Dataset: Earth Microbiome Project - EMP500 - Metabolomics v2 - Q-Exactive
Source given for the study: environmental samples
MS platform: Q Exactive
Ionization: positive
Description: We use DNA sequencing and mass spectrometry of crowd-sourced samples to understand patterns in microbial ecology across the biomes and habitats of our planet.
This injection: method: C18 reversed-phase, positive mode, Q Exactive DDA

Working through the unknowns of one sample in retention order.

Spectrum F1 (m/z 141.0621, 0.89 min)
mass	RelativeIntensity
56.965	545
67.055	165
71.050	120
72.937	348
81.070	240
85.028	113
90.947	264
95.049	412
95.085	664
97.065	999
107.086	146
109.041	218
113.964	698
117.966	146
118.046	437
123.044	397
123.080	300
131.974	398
By mass alone: 95.085 C7H11+, 81.070 C6H9+, 71.050 C4H7O+, 67.055 C5H7+.

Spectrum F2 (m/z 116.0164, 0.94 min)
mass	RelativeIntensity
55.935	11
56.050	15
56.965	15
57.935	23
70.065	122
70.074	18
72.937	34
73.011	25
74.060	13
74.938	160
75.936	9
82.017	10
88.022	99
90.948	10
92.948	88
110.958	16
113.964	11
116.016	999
Reads as inorganic or metal-containing ion.

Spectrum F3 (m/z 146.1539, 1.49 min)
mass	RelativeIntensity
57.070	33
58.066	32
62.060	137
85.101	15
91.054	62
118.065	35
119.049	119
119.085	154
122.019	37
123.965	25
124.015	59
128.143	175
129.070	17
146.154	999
Ion C8H20NO+, likely [M+H]+ of C8H19NO; structure open.

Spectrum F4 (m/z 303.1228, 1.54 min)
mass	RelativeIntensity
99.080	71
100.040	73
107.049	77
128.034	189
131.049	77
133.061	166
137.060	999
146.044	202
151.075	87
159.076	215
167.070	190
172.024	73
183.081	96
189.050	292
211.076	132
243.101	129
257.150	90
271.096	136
Best ion formula, uncertain: C17H19O5+. This ion alone may not settle the call.
Assigned peaks: 271.096 = C16H15O4+ (CH4O lost); 243.101 = C15H15O3+ (C2H4O2 lost); 211.076 = C14H11O2+ (C3H8O3 lost); 183.081 = C13H11O+ (C4H8O4 lost); 167.070 = C9H11O3+ (C8H8O2 lost); 151.075 = C9H11O2+ (C8H8O3 lost); 137.060 = C8H9O2+ (C9H10O3 lost); 131.049 = C9H7O+ (C8H12O4 lost); 107.049 = C7H7O+ (C10H12O4 lost); 99.080 = C6H11O+

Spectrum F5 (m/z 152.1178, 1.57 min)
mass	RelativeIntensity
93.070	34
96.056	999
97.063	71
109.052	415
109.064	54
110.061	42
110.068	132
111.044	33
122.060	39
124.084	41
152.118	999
Best ion formula, uncertain: C8H14N3+. This ion alone may not settle the call.
Assigned peaks: 152.118 = C8H14N3+ precursor; 96.056 = C4H6N3+ (C4H8 lost)

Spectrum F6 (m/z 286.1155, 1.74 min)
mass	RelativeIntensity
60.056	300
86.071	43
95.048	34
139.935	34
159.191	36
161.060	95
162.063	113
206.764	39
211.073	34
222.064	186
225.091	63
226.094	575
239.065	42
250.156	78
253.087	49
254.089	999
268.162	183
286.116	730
Losses from the precursor: CH4O to 254.089, C2H4O2 to 226.094.

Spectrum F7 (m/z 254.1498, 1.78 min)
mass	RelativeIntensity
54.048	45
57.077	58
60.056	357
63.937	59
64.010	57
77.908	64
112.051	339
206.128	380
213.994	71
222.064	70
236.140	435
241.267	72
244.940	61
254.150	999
Best ion formula, uncertain: C12H20N3O3+.
Assigned peaks: 254.150 = C12H20N3O3+ precursor; 236.140 = C12H18N3O2+ (H2O lost); 206.128 = C11H16N3O+ (CH4O2 lost); 112.051 = C4H6N3O+ (C8H14O2 lost)

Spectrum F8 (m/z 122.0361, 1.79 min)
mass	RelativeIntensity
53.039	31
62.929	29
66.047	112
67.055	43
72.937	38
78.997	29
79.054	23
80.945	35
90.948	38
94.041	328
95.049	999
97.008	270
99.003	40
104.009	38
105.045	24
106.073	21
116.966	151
Losses from the precursor: CO to 94.041.

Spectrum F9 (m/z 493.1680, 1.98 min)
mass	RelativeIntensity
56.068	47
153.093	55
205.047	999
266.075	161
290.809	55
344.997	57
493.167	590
Best ion formula, uncertain: C22H30NaO11+.
Assigned peaks: 493.167 = C22H30NaO11+ precursor; 266.075 = C11H15NaO6+•; 205.047 = C9H10NaO4+

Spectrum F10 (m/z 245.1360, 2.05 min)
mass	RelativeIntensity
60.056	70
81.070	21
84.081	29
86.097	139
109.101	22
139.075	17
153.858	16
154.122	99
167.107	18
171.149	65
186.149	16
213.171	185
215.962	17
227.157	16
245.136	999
By mass alone: 171.149 C9H19N2O+, 154.122 C9H16NO+, 109.101 C8H13+, 86.097 C5H12N+, 84.081 C5H10N+, 81.070 C6H9+.

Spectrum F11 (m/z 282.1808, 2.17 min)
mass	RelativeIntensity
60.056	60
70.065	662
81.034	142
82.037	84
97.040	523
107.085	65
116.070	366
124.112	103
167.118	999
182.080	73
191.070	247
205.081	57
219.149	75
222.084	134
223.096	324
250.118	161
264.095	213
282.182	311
Best ion formula, uncertain: C14H24N3O3+.
Assigned peaks: 282.182 = C14H24N3O3+ precursor; 219.149 = C13H19N2O+ (CH5NO2 lost); 167.118 = C9H15N2O+ (C5H9NO2 lost); 124.112 = C8H14N+ (C6H10N2O3 lost); 116.070 = C5H10NO2+ (C9H14N2O lost); 107.085 = C8H11+ (C6H13N3O3 lost); 97.040 = C4H5N2O+ (C10H19NO2 lost); 81.034 = C5H5O+; 70.065 = C4H8N+

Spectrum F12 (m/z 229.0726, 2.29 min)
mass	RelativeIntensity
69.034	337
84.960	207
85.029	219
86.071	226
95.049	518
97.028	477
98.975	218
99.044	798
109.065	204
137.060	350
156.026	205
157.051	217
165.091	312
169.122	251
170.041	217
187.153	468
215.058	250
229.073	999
By mass alone: 165.091 C10H13O2+, 157.051 C8H5N4+, 137.060 C8H9O2+, 109.065 C7H9O+, 99.044 C5H7O2+, 97.028 C5H5O2+, 95.049 C6H7O+, 85.029 C4H5O2+, 69.034 C4H5O+.

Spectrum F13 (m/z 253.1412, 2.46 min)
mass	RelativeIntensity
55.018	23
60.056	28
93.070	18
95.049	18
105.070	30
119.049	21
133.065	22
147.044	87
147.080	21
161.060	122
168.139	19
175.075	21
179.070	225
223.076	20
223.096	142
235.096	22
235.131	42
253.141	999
Losses from the precursor: H2O to 235.131.

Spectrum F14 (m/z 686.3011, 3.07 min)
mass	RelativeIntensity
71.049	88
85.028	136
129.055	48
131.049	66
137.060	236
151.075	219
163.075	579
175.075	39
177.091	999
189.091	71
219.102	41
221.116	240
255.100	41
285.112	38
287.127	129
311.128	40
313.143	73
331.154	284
Tentatively COc1cc(C2Oc3c(OC)cc(CCCOC4OC(CO)C(O)C(O)C4O)cc3C2COC2OC(C)C(O)C(O)C2O)ccc1O or a related isomer (C32H44O15, [M+NH4]+). Class: 2-arylbenzofuran flavonoids.
Assigned peaks: 331.154 = C19H23O5+; 313.143 = C19H21O4+; 311.128 = C19H19O4+; 287.127 = C17H19O4+; 255.100 = C16H15O3+; 221.116 = C13H17O3+; 219.102 = C13H15O3+; 189.091 = C12H13O2+; 177.091 = C11H13O2+; 163.075 = C10H11O2+; 151.075 = C9H11O2+; 137.060 = C8H9O2+; 131.049 = C9H7O+; 129.055 = C6H9O3+; 85.028 = C4H5O2+; 71.049 = C4H7O+
Ranked candidates for C32H44O15 [M+NH4]+: COc1cc(C2Oc3c(OC)cc(CCCO)cc3C2COC2OC(COC3OC(C)C(O)C(O)C3O)C(O)C(O)C2O)ccc1O 0.18; COc1cc(C2Oc3c(OC)cc(CCCOC4OC(CO)C(O)C(O)C4O)cc3C2COC2OC(C)C(O)C(O)C2O)ccc1O 0.14; COc1cc(C2Oc3c(OC)cc(CCCO)cc3C2COC2OC(CO)C(O)C(O)C2O)ccc1OC1OC(C)C(O)C(O)C1O (in silico) 0.06; other 0.62

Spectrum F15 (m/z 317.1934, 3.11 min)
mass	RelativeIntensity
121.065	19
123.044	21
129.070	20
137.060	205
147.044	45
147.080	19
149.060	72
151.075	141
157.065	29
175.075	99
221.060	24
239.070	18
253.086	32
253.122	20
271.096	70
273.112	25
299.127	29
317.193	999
Best ion formula, uncertain: C14H30NaO6+. This ion alone may not settle the call.

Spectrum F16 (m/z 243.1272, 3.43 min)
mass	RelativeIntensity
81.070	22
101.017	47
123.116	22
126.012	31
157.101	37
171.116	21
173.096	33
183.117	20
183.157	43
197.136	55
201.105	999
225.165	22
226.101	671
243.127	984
Losses from the precursor: NH3 to 226.101. Formula candidates: C10H19N4OS+, score 0.93. The first would be C10H18N4OS as [M+H]+. Assuming C10H19N4OS+: assigned ions: 226.101 C10H16N3OS+, 201.105 C9H17N2OS+, 101.017 C3H5N2S+.

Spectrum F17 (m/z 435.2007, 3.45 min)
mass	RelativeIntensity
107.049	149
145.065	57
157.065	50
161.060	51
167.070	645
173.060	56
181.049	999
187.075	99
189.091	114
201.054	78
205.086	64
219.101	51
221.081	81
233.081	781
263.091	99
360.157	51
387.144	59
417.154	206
Formula candidates: C23H31O8+, score 0.79. The first would be C23H30O8 as [M+H]+. Assuming C23H31O8+: fragments: 387.144 C21H23O7+, 263.091 C14H15O5+, 233.081 C13H13O4+, 221.081 C12H13O4+, 219.101 C13H15O3+, 205.086 C12H13O3+, 201.054 C12H9O3+, 189.091 C12H13O2+, 187.075 C12H11O2+, 181.049 C9H9O4+, 173.060 C11H9O2+, 167.070 C9H11O3+, 161.060 C10H9O2+, 157.065 C11H9O+, 145.065 C10H9O+, 107.049 C7H7O+.

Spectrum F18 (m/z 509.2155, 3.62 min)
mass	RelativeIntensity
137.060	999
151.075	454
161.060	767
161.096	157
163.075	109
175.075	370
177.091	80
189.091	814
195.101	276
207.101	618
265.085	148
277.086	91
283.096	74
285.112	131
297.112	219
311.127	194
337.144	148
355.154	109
Ion C29H33O8+, likely [M+H]+ of C29H32O8; structure open.
Assigned peaks: 355.154 = C21H23O5+ (C8H10O3 lost); 337.144 = C21H21O4+ (C8H12O4 lost); 311.127 = C19H19O4+ (C10H14O4 lost); 297.112 = C18H17O4+; 285.112 = C17H17O4+; 283.096 = C17H15O4+; 277.086 = C18H13O3+; 265.085 = C17H13O3+; 207.101 = C12H15O3+; 195.101 = C11H15O3+; 189.091 = C12H13O2+; 177.091 = C11H13O2+; 175.075 = C11H11O2+; 163.075 = C10H11O2+; 161.096 = C11H13O+; 161.060 = C10H9O2+; 151.075 = C9H11O2+; 137.060 = C8H9O2+

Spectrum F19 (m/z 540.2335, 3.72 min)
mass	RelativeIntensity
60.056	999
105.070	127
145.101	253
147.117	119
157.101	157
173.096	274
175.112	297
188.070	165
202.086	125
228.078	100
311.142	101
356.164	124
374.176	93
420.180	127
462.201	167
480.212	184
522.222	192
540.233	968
Losses from the precursor: H2O to 522.222, C2H4O2 to 480.212. Formula candidates: C28H34N3O8+, score 0.71. The first would be C28H33N3O8 as [M+H]+. Assuming C28H34N3O8+: main product ions: 522.222 C28H32N3O7+, 480.212 C26H30N3O6+, 462.201 C26H28N3O5+, 420.180 C25H26NO5+, 374.176 C24H24NO3+, 356.164 C24H22NO2+, 311.142 C23H19O+, 202.086 C12H12NO2+, 188.070 C11H10NO2+, 175.112 C12H15O+, 173.096 C12H13O+, 157.101 C12H13+, 147.117 C11H15+, 145.101 C11H13+, 105.070 C8H9+.

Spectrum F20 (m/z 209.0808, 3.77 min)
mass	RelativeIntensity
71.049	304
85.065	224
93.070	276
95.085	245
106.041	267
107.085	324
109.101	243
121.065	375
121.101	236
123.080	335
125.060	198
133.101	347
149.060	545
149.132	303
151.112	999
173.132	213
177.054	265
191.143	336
Ion formula C11H13O4+; adduct and structure open.
Assigned peaks: 177.054 = C10H9O3+ (CH4O lost); 149.060 = C9H9O2+ (C2H4O2 lost); 125.060 = C7H9O2+ (C4H4O2 lost); 123.080 = C8H11O+ (C3H2O3 lost); 121.101 = C9H13+ (C2O4 lost); 121.065 = C8H9O+ (C3H4O3 lost); 109.101 = C8H13+ (C3O4 lost); 107.085 = C8H11+ (C3H2O4 lost); 106.041 = C7H6O+•; 95.085 = C7H11+ (C4H2O4 lost); 93.070 = C7H9+ (C4H4O4 lost); 85.065 = C5H9O+ (C6H4O3 lost); 71.049 = C4H7O+ (C7H6O3 lost)

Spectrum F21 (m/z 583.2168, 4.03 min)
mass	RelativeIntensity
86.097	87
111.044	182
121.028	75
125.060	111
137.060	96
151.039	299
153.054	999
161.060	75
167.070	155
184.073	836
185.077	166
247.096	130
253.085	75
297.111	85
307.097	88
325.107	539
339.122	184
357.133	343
By mass alone: 153.054 C8H9O3+, 125.060 C7H9O2+, 111.044 C6H7O2+, 86.097 C5H12N+.

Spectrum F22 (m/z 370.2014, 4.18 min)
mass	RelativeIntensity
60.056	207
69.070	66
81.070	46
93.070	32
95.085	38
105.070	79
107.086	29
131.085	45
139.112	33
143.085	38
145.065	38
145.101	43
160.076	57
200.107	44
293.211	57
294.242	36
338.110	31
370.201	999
By mass alone: 145.101 C11H13+, 143.085 C11H11+, 139.112 C9H15O+, 131.085 C10H11+, 107.086 C8H11+, 105.070 C8H9+, 95.085 C7H11+, 93.070 C7H9+, 81.070 C6H9+, 69.070 C5H9+.

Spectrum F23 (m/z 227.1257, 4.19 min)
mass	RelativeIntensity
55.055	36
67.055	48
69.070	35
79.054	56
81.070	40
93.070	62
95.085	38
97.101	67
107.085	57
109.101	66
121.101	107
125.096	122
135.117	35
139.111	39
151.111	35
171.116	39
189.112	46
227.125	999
Best ion formula, uncertain: C10H20NaO4+. This spectrum alone may not be enough to confirm it.
Assigned peaks: 227.125 = C10H20NaO4+ precursor; 189.112 = C9H17O4+ (CH3Na lost); 151.111 = C10H15O+ (H5NaO3 lost); 139.111 = C9H15O+ (CH5NaO3 lost); 135.117 = C10H15+ (H5NaO4 lost); 125.096 = C8H13O+ (C2H7NaO3 lost); 121.101 = C9H13+ (CH7NaO4 lost); 109.101 = C8H13+ (C2H7NaO4 lost); 107.085 = C8H11+ (C2H9NaO4 lost); 97.101 = C7H13+ (C3H7NaO4 lost); 95.085 = C7H11+ (C3H9NaO4 lost); 93.070 = C7H9+ (C3H11NaO4 lost); 81.070 = C6H9+ (C4H11NaO4 lost); 79.054 = C6H7+ (C4H13NaO4 lost); 69.070 = C5H9+ (C5H11NaO4 lost); 67.055 = C5H7+ (C5H13NaO4 lost); 55.055 = C4H7+ (C6H13NaO4 lost)

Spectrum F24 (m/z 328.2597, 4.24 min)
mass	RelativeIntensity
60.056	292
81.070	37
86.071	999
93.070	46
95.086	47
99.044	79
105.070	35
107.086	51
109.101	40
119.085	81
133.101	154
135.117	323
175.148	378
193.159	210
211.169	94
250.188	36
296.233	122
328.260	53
Losses from the precursor: CH4O to 296.233. By mass alone: 135.117 C10H15+, 133.101 C10H13+, 119.085 C9H11+, 107.086 C8H11+, 99.044 C5H7O2+, 86.071 C3H8N3+. Formula candidates: C17H34N3O3+, score 0.48.

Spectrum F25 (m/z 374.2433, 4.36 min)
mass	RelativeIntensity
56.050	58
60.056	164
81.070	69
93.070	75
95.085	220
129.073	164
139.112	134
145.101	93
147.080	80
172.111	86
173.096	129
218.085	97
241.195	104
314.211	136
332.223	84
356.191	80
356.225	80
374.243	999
By mass alone: 172.111 C12H14N+, 145.101 C11H13+, 139.112 C9H15O+, 95.085 C7H11+, 93.070 C7H9+, 81.070 C6H9+, 56.050 C3H6N+.
